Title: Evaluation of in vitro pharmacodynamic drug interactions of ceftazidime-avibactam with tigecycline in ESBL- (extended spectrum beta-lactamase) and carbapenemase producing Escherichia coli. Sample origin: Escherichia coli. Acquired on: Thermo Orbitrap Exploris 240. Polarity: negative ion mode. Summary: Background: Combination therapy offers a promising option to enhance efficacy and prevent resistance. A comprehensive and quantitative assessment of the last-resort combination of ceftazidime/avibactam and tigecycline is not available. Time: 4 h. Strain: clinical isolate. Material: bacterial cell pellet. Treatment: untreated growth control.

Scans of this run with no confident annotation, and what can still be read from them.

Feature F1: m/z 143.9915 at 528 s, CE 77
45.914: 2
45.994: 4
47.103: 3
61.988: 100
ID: Reads as salt cluster ion (C2H3NO5Na-). A better scan would help confirm this.

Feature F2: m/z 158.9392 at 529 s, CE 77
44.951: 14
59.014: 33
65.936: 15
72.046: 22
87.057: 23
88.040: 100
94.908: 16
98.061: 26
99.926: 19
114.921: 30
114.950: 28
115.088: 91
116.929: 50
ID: Reads as inorganic or metal-containing ion. A better scan would help confirm this. The spectrum may be mixed.

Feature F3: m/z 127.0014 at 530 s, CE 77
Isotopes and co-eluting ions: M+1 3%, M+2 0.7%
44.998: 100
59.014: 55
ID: Reads as salt cluster ion (C3H4O4Na-).

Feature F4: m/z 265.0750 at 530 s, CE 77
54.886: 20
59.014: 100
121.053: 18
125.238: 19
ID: Likely formula C10H18O6S ([M-H]-, ion C10H17O6S-). A better scan would help confirm this.
Peak assignments: 59.014 C2H3O2-

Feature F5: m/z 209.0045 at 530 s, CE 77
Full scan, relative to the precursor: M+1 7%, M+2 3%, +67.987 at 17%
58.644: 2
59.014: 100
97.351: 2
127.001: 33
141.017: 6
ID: Reads as salt cluster ion (C5H7O6Na2-).

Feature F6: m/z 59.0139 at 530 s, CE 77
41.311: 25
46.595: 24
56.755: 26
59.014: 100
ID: Composition C2H3O2-; not identified further. A better scan would help confirm this.

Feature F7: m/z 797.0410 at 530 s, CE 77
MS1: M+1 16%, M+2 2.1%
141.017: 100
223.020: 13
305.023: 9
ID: Reads as salt cluster ion (C20H30O20Na9-).

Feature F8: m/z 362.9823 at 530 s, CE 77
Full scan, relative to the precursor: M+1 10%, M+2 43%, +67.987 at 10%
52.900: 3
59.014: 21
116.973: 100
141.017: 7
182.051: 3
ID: Reads as salt cluster ion (C8H12O8ClNa4-).

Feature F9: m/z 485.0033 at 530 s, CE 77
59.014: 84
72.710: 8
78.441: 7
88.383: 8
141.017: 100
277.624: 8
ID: Reads as salt cluster ion (C12H18O12Na4K-).

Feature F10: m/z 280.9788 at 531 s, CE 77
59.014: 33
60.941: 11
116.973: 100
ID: Reads as salt cluster ion (C6H9O6ClNa3-). A better scan would help confirm this.

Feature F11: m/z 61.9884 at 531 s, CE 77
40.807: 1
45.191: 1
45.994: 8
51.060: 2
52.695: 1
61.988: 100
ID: Composition NO3-; not identified further. Possibly formed in the source.

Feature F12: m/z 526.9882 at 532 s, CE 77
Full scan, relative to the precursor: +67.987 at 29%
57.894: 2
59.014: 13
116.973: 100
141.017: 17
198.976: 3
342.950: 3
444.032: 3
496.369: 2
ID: Reads as inorganic or metal-containing ion.

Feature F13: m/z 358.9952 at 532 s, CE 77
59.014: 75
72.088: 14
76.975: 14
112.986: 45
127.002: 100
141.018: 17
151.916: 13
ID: Reads as salt cluster ion (C8H9O8F3Na3-).

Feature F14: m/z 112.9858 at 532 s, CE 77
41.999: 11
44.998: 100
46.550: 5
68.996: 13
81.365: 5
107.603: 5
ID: Best ion formula, uncertain: C2F3O2-. Some main peaks are unassigned, so the spectrum may be mixed.

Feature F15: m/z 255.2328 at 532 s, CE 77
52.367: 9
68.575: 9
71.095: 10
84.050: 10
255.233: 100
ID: Composition C16H31O2-; not identified further. A better scan would help confirm this.
